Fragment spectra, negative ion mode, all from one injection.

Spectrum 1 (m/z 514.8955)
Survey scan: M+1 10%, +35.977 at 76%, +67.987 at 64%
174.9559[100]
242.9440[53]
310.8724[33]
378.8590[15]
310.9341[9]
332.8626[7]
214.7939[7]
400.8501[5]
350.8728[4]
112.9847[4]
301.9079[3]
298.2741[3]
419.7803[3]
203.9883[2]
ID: Likely inorganic or metal-containing ion. (p = 0.80). RT 23.1 min. Energy setting: 25.

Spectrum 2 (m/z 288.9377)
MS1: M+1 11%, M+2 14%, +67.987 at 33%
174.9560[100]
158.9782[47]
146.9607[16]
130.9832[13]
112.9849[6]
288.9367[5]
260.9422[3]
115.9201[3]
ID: Likely inorganic or metal-containing ion. (p = 0.80). RT 23.1 min. Energy setting: 25.

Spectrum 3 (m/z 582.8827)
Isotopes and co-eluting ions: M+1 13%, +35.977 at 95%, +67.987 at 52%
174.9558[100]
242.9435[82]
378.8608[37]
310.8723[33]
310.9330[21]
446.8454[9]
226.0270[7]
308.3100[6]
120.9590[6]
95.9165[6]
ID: Likely inorganic or metal-containing ion. (p = 0.80). RT 23.1 min. Energy setting: 25.

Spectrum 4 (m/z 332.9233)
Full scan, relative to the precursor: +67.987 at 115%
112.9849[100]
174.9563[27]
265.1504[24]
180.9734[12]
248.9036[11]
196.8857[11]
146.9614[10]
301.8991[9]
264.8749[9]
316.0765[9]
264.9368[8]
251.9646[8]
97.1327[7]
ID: Likely inorganic or metal-containing ion. This scan alone may not settle the call. (p = 0.78). RT 23.1 min. Energy setting: 25.

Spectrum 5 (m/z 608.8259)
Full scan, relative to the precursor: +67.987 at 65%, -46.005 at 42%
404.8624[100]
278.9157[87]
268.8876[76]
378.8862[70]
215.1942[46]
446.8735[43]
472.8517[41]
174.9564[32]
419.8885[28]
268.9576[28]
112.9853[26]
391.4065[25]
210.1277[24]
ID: Likely inorganic or metal-containing ion. (p = 0.80). RT 23.1 min. Energy setting: 25.

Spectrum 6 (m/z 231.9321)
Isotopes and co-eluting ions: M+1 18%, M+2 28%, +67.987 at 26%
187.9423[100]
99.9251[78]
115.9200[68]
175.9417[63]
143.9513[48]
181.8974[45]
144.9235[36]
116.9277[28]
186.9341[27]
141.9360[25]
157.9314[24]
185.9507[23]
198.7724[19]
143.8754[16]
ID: Likely inorganic or metal-containing ion. (p = 0.80). RT 23.1 min. Energy setting: 25.

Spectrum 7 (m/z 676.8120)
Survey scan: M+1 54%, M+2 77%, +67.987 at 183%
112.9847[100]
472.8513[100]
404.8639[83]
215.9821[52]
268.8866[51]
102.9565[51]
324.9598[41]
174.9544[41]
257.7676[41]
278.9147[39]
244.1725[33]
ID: Likely inorganic or metal-containing ion. (p = 0.80). RT 23.1 min. Energy setting: 25.

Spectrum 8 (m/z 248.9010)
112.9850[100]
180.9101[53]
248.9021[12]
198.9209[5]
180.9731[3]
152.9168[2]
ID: Likely inorganic or metal-containing ion. (p = 0.80) The spectrum may be mixed. RT 23.1 min. Energy setting: 25.

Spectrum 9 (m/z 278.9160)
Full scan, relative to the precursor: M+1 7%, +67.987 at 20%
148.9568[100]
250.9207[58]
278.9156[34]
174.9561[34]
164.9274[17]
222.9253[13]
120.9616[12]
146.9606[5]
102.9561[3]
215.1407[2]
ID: Likely inorganic or metal-containing ion. (p = 0.80). RT 23.1 min. Energy setting: 25.

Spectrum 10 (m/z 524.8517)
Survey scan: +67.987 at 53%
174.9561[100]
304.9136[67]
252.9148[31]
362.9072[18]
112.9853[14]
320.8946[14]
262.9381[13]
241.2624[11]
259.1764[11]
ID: Likely inorganic or metal-containing ion. (p = 0.80). RT 23.1 min. Energy setting: 25.

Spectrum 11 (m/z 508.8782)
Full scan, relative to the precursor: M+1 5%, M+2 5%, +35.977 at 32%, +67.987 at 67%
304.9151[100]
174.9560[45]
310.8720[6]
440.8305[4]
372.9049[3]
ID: Likely inorganic or metal-containing ion. (p = 0.80). RT 23.1 min. Energy setting: 25.

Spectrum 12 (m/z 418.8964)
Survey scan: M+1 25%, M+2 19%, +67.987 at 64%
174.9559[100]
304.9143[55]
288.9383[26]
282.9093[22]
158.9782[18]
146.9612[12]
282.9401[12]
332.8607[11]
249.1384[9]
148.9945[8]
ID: Likely inorganic or metal-containing ion. (p = 0.80). RT 23.1 min. Energy setting: 25.

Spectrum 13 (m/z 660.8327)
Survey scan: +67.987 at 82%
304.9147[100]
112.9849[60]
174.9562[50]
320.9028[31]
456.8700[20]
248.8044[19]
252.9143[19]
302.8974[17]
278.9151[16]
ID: Likely inorganic or metal-containing ion. (p = 0.80). RT 23.1 min. Energy setting: 25.

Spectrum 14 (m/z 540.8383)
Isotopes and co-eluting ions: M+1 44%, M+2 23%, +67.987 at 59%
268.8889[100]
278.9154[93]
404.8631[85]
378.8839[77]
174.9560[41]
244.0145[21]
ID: Likely inorganic or metal-containing ion. (p = 0.80). RT 23.1 min. Energy setting: 25.

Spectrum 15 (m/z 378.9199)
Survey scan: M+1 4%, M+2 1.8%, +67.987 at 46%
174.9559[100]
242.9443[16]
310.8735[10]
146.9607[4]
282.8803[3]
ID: Likely inorganic or metal-containing ion. (p = 0.80). RT 23.1 min. Energy setting: 25.

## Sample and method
Organism: Homo sapiens
Instrument: ABI Sciex 6600 TripleTOF
Preparation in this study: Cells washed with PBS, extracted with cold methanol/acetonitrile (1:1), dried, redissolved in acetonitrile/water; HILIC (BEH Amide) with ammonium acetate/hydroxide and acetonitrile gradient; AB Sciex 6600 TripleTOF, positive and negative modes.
Genotype: circLARP2 knockout
Material: Cultured cells
Strain: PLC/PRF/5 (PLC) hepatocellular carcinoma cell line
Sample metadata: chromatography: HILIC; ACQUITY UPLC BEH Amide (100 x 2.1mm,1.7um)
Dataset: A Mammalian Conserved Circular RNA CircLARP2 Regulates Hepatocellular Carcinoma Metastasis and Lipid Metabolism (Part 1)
